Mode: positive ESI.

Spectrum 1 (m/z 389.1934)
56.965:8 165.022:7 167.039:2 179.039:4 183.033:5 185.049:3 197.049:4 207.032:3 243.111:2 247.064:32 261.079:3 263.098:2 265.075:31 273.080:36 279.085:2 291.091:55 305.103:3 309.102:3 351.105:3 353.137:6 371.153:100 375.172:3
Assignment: Tentative composition C20H30NaO6+. A better scan would help confirm this. The spectrum may be mixed. RT = 619 s CE 32.

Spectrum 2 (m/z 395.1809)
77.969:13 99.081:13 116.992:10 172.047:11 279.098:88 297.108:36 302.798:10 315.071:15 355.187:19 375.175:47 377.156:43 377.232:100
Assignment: Neutral losses: HF to 375.175. Low-mass fragments fit 99.081 C6H11O+. No formula scored well. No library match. The spectrum may be mixed. RT = 619 s CE 32.

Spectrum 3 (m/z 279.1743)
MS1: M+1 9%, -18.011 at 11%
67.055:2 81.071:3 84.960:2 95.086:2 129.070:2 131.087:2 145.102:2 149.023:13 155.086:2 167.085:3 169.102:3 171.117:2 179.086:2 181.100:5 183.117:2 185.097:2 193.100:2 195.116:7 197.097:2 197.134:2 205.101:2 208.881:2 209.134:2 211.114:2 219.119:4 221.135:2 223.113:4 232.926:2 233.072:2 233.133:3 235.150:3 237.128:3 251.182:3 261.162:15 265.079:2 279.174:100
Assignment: Neutral losses: C3H6 to 237.128, C2H6O to 233.133. The ion is C20H23O+. Another ion of the same compound would help confirm this. RT = 619 s CE 32.

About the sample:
Acquired on: Thermo Q Exactive HF-X Orbitrap
This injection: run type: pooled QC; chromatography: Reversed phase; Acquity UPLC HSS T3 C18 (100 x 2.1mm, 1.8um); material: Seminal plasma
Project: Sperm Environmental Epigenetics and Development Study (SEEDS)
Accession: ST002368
